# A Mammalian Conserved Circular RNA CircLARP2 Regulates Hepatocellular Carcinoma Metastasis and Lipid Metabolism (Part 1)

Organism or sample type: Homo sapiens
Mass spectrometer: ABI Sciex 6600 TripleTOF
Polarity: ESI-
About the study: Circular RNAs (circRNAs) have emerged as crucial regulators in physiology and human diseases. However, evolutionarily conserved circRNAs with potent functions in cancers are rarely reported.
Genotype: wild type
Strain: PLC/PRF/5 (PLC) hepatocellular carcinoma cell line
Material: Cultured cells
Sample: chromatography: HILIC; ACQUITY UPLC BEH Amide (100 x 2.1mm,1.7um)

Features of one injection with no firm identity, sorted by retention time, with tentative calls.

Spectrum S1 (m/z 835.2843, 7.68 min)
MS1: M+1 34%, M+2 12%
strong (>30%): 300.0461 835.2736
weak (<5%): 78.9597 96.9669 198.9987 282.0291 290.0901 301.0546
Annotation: Likely formula C31H52N2O24 ([M-H]-, ion C31H51N2O24-). A better scan would help confirm this. Estimated probability 0.73.
Possible structures for C31H52N2O24 [M-H]- (probability): beta-GalpNAc-(1->4)-[alpha-Neup5Ac-(2->3)]-Galp-(1->4)-Glcp, CC(=O)NC1C(OC2C(CO)OC(OC3C(CO)OC(O)C(O)C3O)C(O)C2OC2(C(=O)O)CC(O)C(NC(C)=O)C(C(O)C(O)CO)O2)OC(CO)C(O)C1O: 4% | alpha-Neup5Ac-(2->3)-Galp-(1->4)-GlcpNAc-(1->2)-Manp, CC(=O)NC1C(OC2C(O)OC(CO)C(O)C2O)OC(CO)C(OC2OC(CO)C(O)C(OC3(C(=O)O)CC(O)C(NC(C)=O)C(C(O)C(O)CO)O3)C2O)C1O: 3% | CC(=O)NC1C(O)CC(OC2C(OC3C(O)C(CO)OC(OC4C(O)C(O)OC(CO)C4O)C3NC(C)=O)OC(CO)C(O)C2O)(C(=O)O)OC1C(O)C(O)CO: 3% | CC(=O)NC1C(OC2CC(OC3C(OC4C(CO)OC(O)C(O)C4O)OC(CO)C(O)C3O)(C(=O)O)OC(C(O)C(O)CO)C2NC(C)=O)OC(CO)C(O)C1O: 3% | other: 87%

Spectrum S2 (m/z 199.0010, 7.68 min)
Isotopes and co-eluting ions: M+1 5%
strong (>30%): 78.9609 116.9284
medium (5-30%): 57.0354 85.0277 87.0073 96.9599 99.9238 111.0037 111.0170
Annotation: Composition C4H8O7P-; not identified further. A better scan would help confirm this. Some main peaks are unassigned, so the spectrum may be mixed.

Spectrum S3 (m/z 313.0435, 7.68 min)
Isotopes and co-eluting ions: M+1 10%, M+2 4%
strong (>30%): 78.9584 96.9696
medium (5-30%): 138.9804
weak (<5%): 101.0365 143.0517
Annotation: Tentatively Phosphoribosyl-N-formylglycineamide, O=CNCC(=O)NC1OC(COP(=O)(O)O)C(O)C1O (C8H15N2O9P, [M-H]-). Estimated probability 0.67.
Annotated peaks: m/z 78.9584 O3P- | m/z 96.9696 H2O4P- | m/z 138.9804 C2H4O5P-
Possible structures for C8H15N2O9P [M-H]- (probability): Phosphoribosyl-N-formylglycineamide, O=CNCC(=O)NC1OC(COP(=O)(O)O)C(O)C1O: 67% | O=CNCC(=O)NC1OCC(O)C(O)C1OP(=O)(O)O: 3% | other: 30%

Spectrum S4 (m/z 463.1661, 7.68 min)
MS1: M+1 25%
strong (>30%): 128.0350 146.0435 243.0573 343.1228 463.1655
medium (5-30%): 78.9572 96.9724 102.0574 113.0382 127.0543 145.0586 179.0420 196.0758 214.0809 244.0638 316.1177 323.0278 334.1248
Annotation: Likely formula C17H28N4O11 ([M-H]-, ion C17H27N4O11-). A better scan would help confirm this. Estimated probability 0.88.
Annotated peaks: m/z 102.0574 C4H8NO2- | m/z 113.0382 C9H5- | m/z 127.0543 C10H7- | m/z 128.0350 C5H6NO3- | m/z 196.0758 C13H10NO- | m/z 334.1248 C12H20N3O8- | m/z 463.1655 precursor

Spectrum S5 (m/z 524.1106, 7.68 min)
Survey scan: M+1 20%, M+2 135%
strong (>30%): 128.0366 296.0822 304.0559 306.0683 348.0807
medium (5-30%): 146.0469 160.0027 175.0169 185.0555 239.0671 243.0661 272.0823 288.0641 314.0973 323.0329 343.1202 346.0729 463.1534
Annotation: Mass differences fit C6H8O6 to 348.0807. Tentative formulas, best first: C27H23ClNO8- (score 0.11, explains 92%). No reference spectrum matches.

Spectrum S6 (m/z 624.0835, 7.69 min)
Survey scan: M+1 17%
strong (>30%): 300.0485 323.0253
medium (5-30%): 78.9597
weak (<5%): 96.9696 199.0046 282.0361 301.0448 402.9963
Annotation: Tentative formulas, best first: C17H28N3O18P2- (score 0.81, explains 100%); C18H27NO21P- (score 0.18, explains 100%). If right, neutral C17H29N3O18P2, [M-H]-. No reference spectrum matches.

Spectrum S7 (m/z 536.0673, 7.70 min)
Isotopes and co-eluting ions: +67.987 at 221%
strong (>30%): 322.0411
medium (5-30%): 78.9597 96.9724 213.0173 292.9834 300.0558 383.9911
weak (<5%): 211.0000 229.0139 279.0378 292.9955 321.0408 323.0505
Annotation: Likely formula C14H25N3O15P2 ([M-H]-, ion C14H24N3O15P2-). Likely class: Pyrimidine nucleotides. A better scan would help confirm this. Estimated probability 0.88.
Annotated peaks: m/z 78.9597 O3P- | m/z 322.0411 C10H12NO11-
Possible structures for C14H25N3O15P2 [M-H]- (probability): Cytidine diphosphate ribitol, N=c1ccn(C2OC(COP(=O)(O)OP(=O)(O)OCC(O)C(O)C(O)CO)C(O)C2O)c(O)n1: 22% | other: 78%

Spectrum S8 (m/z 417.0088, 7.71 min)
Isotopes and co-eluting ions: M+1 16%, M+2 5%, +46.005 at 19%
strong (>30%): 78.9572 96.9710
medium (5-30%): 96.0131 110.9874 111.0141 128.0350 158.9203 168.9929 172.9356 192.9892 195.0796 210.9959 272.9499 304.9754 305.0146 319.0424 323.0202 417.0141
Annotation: Composition C10H15N2O12P2-; not identified further. A better scan would help confirm this.

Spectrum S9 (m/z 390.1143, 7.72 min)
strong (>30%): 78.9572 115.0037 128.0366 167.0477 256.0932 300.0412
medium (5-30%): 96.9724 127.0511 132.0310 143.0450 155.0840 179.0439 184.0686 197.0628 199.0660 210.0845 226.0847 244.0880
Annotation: Ion formula probably C14H20N3O10-. Estimated probability 0.58.
Annotated peaks: m/z 115.0037 C4H3O4- | m/z 127.0511 C5H7N2O2- | m/z 128.0366 C5H6NO3- | m/z 132.0310 C4H6NO4- | m/z 143.0450 C5H7N2O3- | m/z 155.0840 C7H11N2O2- | m/z 256.0932 C10H14N3O5-
Possible structures for C14H21N3O10 [M-H]- (probability): Glu-Glu-Asp, NC(CCC(=O)O)C(=O)NC(CCC(=O)O)C(=O)NC(CC(=O)O)C(=O)O: 20% | other: 80%

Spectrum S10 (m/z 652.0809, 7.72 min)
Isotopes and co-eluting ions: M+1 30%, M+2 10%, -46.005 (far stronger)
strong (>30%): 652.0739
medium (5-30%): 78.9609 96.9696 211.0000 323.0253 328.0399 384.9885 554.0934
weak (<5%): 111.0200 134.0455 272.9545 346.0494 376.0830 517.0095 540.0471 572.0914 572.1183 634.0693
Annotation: Mass differences fit H2O to 634.0693. Tentative formulas, best first: C18H28N3O19P2- (score 0.28, explains 95%). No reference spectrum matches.

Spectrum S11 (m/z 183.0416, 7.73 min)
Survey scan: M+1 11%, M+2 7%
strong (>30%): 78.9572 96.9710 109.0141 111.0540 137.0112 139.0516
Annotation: Ion formula probably C7H7N2O4-. A better scan would help confirm this. Some main peaks are unassigned, so the spectrum may be mixed.

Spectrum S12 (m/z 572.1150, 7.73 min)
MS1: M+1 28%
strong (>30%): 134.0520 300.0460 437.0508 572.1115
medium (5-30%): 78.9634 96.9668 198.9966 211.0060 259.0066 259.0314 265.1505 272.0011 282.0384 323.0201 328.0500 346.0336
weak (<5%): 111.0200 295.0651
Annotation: Ion formula probably C19H23N7O12P-. Estimated probability 0.58.
Annotated peaks: m/z 111.0200 C4H3N2O2- | m/z 572.1115 precursor
Possible structures for C19H24N7O12P [M-H]- (probability): Nc1ncnc2c1ncn2C1OC(CO)C(OP(=O)(O)OCC2OC(n3ccc(=O)[nH]c3=O)C(O)C2O)C1O: 21% | Uridylyladenosine, Nc1ncnc2c1ncn2C1OC(COP(=O)(O)OC2C(CO)OC(n3ccc(=O)[nH]c3=O)C2O)C(O)C1O: 11% | Nc1ncnc2c1ncn2C1OC(COP(=O)(O)OC2C(O)C(CO)OC2n2ccc(O)nc2=O)C(O)C1O: 6% | Nc1ncnc2c1ncn2C1OC(CO)C(O)C1OP(=O)(O)OCC1OC(n2ccc(=O)[nH]c2=O)C(O)C1O: 6% | Nc1ncnc2c1ncn2C1OC(CC(OP(=O)(O)O)C2OC(n3ccc(=O)[nH]c3=O)C(O)C2O)C(O)C1O: 5% | other: 51%

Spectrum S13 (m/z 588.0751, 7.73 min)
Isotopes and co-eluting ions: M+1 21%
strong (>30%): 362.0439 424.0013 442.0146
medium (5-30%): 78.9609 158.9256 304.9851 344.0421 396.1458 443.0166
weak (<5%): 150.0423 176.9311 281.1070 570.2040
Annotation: [M-H]- of C16H25N5O15P2; probably GDP-L-fucose, CC1OC(OP(=O)(O)OP(=O)(O)OCC2OC(n3cnc4c(=O)[nH]c(N)nc43)C(O)C2O)C(O)C(O)C1O or a near isomer.

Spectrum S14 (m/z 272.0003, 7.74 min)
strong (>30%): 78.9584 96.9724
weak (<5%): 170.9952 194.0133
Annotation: Ion formula probably C6H11NO7PS-. Estimated probability 0.56.
Annotated peaks: m/z 78.9584 O3P-

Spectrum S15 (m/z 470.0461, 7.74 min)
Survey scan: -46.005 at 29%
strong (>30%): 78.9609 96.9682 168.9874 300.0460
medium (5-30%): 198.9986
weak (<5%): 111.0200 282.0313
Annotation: Ion formula probably C12H18N5O11P2-. Another ion of the same compound would help confirm this.

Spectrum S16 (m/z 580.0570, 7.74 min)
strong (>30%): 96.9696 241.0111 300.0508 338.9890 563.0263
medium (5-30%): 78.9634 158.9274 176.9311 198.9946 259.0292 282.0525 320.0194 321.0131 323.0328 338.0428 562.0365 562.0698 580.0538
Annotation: Likely formula C15H25N3O17P2 ([M-H]-, ion C15H24N3O17P2-). Estimated probability 0.73.
Annotated peaks: m/z 96.9696 H2O4P- | m/z 580.0538 precursor

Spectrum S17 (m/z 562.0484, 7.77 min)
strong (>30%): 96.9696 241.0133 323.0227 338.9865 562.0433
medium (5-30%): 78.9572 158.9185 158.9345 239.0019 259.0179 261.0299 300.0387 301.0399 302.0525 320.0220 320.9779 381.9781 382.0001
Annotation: Ion formula probably C15H22N3O16P2-. Estimated probability 0.51.
Annotated peaks: m/z 96.9696 H2O4P- | m/z 562.0433 precursor

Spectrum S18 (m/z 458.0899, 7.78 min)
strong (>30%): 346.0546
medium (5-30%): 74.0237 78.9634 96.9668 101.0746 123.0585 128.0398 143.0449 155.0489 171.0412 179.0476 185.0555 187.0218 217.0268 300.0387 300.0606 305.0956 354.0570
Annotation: Fragments with one fitting formula: 143.0449 C5H7N2O3-, 74.0237 C2H4NO2-. Formula: undetermined. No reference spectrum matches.

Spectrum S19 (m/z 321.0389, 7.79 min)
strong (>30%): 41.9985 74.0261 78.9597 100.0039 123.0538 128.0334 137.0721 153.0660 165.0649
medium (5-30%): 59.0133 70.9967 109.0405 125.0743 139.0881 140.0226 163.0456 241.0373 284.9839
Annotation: Fragments with one fitting formula: 100.0039 C3H2NO3-, 74.0261 C2H4NO2-, 59.0133 C2H3O2-. Formula: undetermined. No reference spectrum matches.

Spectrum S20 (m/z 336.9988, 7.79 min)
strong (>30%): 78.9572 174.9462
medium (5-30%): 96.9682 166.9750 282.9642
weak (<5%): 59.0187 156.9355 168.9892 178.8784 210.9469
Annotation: Likely inorganic or metal-containing ion. Estimated probability 0.80.

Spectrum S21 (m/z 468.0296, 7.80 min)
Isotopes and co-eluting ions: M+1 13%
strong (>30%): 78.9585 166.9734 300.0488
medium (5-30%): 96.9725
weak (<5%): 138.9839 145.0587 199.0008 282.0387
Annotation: Likely inorganic or metal-containing ion. Estimated probability 0.80.

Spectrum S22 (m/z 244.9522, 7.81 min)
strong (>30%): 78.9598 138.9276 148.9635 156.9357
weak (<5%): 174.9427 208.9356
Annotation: Likely inorganic or metal-containing ion. Estimated probability 0.80.

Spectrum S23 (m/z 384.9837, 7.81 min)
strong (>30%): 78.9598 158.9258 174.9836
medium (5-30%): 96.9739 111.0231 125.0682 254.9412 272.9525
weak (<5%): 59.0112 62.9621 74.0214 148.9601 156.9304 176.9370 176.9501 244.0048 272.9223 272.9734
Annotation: Likely formula C9H12N2O11P2 ([M-H]-, ion C9H11N2O11P2-). Estimated probability 0.89.
Annotated peaks: m/z 78.9598 O3P-
Possible structures for C9H12N2O11P2 [M-H]- (probability): O=c1ccn(C2OC(COP(=O)(O)OP(=O)(O)O)=CC2O)c(=O)[nH]1: 30% | O=C1CC(n2ccc(=O)[nH]c2=O)OC1COP(=O)(O)OP(=O)(O)O: 30% | O=c1ccn(C2OC(COP(=O)(O)O)C3OP(=O)(O)OC32)c(=O)[nH]1: 4% | other: 36%

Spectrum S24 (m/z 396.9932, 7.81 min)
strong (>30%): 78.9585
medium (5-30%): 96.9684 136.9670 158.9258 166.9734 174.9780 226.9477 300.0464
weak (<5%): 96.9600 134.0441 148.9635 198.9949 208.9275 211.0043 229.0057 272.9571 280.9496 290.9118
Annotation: Likely inorganic or metal-containing ion. Estimated probability 0.80.

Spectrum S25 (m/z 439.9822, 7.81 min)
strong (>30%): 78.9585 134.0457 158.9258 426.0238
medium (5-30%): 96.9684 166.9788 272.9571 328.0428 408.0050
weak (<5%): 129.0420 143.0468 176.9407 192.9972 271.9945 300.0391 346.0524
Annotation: Likely inorganic or metal-containing ion. A better scan would help confirm this. Estimated probability 0.75.
